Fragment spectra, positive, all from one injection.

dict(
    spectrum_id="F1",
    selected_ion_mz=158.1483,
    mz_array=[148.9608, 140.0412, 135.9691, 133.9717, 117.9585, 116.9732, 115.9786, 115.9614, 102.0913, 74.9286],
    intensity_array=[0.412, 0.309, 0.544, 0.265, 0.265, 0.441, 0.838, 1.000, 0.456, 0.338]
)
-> Reads as inorganic or metal-containing ion. This scan alone may not settle the call. RT = 6.1 min

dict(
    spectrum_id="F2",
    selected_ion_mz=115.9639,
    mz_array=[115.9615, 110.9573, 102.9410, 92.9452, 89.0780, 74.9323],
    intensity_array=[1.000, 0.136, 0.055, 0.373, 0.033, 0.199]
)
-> Reads as inorganic or metal-containing ion. This scan alone may not settle the call. RT = 6.2 min

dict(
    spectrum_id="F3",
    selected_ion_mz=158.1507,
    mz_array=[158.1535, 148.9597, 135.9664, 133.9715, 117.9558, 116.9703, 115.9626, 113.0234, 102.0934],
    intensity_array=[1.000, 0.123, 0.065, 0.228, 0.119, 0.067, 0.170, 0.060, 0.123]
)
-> Reads as inorganic or metal-containing ion. RT = 6.3 min

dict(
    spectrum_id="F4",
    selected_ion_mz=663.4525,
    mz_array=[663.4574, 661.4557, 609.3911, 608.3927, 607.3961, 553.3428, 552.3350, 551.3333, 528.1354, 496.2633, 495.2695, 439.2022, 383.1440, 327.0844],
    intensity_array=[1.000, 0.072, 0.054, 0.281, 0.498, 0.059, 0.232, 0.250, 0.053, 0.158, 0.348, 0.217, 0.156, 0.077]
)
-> The ion is C42H64O4P+. RT = 6.3 min

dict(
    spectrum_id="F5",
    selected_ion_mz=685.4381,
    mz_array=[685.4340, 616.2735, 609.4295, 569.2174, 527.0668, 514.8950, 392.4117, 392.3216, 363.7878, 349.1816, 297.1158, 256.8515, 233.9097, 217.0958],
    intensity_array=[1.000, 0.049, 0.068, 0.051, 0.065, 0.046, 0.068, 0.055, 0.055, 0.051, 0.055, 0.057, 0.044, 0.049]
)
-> The ion is C42H63NaO4P+. This ion alone may not settle the call. RT = 6.3 min

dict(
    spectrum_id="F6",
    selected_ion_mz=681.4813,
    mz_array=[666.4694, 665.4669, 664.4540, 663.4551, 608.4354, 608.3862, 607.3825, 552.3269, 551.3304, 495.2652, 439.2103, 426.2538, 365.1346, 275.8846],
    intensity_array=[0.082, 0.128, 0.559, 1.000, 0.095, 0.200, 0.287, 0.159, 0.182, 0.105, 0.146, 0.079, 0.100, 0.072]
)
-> [M+NH4]+ of C42H63O4P; best candidate, uncertain: Tris(2,4-di-tert-butylphenyl)phosphate, CC(C)(C)c1ccc(OP(=O)(Oc2ccc(C(C)(C)C)cc2C(C)(C)C)Oc2ccc(C(C)(C)C)cc2C(C)(C)C)c(C(C)(C)C)c1. The selected precursor is its M+1 isotope peak. RT = 6.3 min

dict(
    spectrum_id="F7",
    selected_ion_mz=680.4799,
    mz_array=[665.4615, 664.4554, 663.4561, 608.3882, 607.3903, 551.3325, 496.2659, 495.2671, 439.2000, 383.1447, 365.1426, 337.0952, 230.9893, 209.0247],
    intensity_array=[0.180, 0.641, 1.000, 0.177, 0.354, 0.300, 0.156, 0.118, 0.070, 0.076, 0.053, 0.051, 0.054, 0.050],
    assignment=["", "", "C42H64O4P+ loss of NH3", "C37H55NO4P+ loss of C5H12", "C38H56O4P+ loss of C4H11N", "", "", "C30H40O4P+", "C26H32O4P+", "", "", "C20H18O3P+", "", ""]
)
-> [M+NH4]+ of C42H63O4P; best candidate, uncertain: Tris(2,4-di-tert-butylphenyl)phosphate, CC(C)(C)c1ccc(OP(=O)(Oc2ccc(C(C)(C)C)cc2C(C)(C)C)Oc2ccc(C(C)(C)C)cc2C(C)(C)C)c(C(C)(C)C)c1. RT = 6.3 min.
Structure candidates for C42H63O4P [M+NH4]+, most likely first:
Tris(2,4-di-tert-butylphenyl)phosphate, CC(C)(C)c1ccc(OP(=O)(Oc2ccc(C(C)(C)C)cc2C(C)(C)C)Oc2ccc(C(C)(C)C)cc2C(C)(C)C)c(C(C)(C)C)c1 (63%)
other (37%)

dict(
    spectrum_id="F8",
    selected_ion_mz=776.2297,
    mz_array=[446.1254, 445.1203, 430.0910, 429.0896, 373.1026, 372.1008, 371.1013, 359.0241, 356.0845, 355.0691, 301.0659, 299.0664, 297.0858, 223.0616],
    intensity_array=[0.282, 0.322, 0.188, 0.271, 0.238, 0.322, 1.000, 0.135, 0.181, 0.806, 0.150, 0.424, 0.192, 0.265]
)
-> Reads as siloxane background ion. This scan alone may not settle the call. RT = 6.4 min

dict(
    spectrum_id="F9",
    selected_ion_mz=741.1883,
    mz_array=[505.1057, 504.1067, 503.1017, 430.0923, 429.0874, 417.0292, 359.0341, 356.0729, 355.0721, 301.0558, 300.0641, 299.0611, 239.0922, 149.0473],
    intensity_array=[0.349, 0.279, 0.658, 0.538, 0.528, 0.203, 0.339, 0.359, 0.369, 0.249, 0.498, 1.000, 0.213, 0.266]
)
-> Reads as siloxane background ion. RT = 6.4 min

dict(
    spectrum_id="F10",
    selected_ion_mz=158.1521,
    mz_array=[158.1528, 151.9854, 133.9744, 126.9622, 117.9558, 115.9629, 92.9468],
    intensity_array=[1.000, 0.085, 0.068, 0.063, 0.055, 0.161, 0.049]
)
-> Reads as inorganic or metal-containing ion. This scan alone may not settle the call. RT = 6.6 min

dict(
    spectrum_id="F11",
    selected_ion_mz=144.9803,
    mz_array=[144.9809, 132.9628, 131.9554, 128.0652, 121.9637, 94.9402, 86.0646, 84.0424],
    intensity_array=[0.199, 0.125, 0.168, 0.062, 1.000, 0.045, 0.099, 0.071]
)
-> Reads as inorganic or metal-containing ion. This scan alone may not settle the call. RT = 6.7 min

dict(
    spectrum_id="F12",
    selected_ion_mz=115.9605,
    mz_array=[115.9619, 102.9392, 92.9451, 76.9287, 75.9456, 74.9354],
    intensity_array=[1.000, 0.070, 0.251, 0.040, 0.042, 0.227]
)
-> Reads as inorganic or metal-containing ion. RT = 6.7 min

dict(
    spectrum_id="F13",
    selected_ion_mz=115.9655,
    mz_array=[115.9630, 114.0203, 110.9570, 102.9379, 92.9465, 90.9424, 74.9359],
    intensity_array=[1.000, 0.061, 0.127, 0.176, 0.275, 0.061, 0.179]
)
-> Reads as inorganic or metal-containing ion. RT = 6.8 min

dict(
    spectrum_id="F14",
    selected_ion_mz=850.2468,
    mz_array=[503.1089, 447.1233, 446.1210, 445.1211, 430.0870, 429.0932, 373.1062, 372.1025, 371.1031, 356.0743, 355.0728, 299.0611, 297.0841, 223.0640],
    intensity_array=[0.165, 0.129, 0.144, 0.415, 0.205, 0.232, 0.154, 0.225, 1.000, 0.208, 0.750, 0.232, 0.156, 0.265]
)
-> Reads as siloxane background ion. RT = 6.8 min

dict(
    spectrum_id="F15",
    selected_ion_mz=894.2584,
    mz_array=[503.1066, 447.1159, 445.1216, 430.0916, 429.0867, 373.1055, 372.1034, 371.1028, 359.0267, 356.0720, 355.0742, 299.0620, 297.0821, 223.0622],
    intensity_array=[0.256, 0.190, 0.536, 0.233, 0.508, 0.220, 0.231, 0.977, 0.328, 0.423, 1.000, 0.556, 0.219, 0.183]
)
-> Reads as siloxane background ion. RT = 6.8 min

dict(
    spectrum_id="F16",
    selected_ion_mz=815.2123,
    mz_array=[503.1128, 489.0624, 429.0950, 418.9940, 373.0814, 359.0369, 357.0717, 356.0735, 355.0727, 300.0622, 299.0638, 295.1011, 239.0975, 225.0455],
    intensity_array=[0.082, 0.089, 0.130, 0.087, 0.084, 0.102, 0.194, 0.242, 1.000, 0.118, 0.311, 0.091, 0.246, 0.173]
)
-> Reads as siloxane background ion. RT = 6.8 min

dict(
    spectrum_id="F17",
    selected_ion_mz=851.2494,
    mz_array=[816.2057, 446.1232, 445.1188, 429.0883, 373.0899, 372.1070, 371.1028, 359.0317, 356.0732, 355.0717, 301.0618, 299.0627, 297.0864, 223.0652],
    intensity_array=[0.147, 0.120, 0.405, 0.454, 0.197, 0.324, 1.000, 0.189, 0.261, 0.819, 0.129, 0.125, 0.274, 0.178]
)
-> Reads as siloxane background ion. RT = 6.8 min

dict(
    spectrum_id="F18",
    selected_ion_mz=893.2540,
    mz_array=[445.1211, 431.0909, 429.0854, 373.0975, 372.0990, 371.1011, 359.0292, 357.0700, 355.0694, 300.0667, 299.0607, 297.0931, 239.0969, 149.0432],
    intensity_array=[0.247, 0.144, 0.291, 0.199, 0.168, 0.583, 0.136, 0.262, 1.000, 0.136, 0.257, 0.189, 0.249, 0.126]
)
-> Reads as siloxane background ion. This scan alone may not settle the call. RT = 6.9 min

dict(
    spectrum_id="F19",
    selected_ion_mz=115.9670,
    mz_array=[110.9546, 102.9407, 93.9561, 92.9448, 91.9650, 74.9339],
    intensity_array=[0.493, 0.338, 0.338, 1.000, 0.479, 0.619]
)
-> Reads as inorganic or metal-containing ion. This scan alone may not settle the call. RT = 6.9 min

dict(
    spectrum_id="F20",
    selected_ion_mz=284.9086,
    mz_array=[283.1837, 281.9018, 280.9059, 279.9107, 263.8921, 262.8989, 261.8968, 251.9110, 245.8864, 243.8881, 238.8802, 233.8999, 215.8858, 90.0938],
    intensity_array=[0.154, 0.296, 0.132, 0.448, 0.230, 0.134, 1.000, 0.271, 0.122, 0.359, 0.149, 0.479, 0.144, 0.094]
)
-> Reads as inorganic or metal-containing ion. This scan alone may not settle the call. RT = 7.0 min

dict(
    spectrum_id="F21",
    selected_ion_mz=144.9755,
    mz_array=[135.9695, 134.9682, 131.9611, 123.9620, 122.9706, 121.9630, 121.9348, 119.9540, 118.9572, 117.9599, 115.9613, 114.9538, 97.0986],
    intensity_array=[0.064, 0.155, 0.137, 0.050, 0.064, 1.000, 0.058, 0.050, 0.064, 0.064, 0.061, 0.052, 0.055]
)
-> Reads as inorganic or metal-containing ion. This scan alone may not settle the call. RT = 7.1 min

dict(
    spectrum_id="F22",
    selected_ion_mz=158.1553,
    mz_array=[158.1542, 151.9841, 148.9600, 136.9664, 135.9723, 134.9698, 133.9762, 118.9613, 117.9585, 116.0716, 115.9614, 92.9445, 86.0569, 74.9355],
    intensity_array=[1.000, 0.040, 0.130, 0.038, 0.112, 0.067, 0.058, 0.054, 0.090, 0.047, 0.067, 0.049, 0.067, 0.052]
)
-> Tentative composition C9H20NO+. This scan alone may not settle the call. RT = 7.1 min

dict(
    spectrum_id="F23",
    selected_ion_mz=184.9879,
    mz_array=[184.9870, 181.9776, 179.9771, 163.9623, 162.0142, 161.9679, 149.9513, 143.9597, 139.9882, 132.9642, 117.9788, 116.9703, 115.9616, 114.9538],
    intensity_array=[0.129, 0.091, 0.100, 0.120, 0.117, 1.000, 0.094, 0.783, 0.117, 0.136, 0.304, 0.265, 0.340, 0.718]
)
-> Reads as inorganic or metal-containing ion. RT = 7.1 min

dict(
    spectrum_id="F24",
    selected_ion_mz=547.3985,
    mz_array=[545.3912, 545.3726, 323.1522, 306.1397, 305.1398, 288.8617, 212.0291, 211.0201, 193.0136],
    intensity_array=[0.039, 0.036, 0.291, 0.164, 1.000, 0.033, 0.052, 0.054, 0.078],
    assignment=["", "", "", "", "C17H21O5+", "", "", "", "C9H5O5+"]
)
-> [M+H]+ of C33H54O6; a weak lead is Tris(2-ethylhexyl)trimellitate, CCCCC(CC)COC(=O)c1ccc(C(=O)OCC(CC)CCCC)c(C(=O)OCC(CC)CCCC)c1 or something close to it. RT = 7.2 min.
Structure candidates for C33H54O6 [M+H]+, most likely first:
Tris(2-ethylhexyl)trimellitate, CCCCC(CC)COC(=O)c1ccc(C(=O)OCC(CC)CCCC)c(C(=O)OCC(CC)CCCC)c1 (43%)
trioctyl benzene-1,2,4-tricarboxylate, CCCCCCCCOC(=O)c1ccc(C(=O)OCCCCCCCC)c(C(=O)OCCCCCCCC)c1 (16%)
CCCCCC(C)COC(=O)c1ccc(C(=O)OCCC(C)CCCC)c(C(=O)OCCCCC(C)CC)c1 (3%)
trioctan-2-yl benzene-1,2,4-tricarboxylate, CCCCCCC(C)OC(=O)c1ccc(C(=O)OC(C)CCCCCC)c(C(=O)OC(C)CCCCCC)c1 (3%)
other (35%)

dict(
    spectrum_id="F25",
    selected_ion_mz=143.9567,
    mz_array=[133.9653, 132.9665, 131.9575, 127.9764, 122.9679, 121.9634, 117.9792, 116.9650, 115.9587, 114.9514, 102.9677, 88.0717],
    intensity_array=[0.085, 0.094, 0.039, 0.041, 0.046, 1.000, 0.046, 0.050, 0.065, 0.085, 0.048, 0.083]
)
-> Reads as inorganic or metal-containing ion. RT = 7.2 min

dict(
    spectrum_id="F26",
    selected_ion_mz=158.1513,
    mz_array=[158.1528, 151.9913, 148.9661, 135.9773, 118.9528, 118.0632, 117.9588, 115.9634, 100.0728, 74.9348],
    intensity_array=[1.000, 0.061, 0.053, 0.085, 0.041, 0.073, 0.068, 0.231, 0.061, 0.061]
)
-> Reads as inorganic or metal-containing ion. This scan alone may not settle the call. RT = 7.3 min

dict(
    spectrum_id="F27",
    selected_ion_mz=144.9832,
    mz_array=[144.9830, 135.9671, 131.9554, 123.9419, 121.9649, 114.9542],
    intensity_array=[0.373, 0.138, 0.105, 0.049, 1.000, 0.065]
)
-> Tentative composition C5H2N2NaS+. Much of the strong signal is not assigned to this ion. RT = 7.3 min

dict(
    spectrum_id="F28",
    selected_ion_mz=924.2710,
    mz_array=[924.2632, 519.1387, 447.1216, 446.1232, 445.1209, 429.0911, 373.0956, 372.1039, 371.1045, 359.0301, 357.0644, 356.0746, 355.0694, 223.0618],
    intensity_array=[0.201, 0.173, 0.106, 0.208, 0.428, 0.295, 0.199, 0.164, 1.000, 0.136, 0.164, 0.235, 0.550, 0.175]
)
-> Reads as siloxane background ion. This scan alone may not settle the call. RT = 7.3 min

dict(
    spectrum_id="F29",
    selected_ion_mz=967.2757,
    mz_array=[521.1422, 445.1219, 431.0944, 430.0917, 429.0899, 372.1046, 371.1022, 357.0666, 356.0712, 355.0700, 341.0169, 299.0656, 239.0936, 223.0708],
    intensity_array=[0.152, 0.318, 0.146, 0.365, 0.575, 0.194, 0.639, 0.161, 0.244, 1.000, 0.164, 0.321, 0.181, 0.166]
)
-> Reads as siloxane background ion. This scan alone may not settle the call. RT = 7.3 min

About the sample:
MS platform: maXis
Study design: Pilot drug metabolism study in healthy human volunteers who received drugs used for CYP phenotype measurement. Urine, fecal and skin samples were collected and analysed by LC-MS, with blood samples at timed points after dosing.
Run type: blank
Dataset: DrugMetabolism
Tags: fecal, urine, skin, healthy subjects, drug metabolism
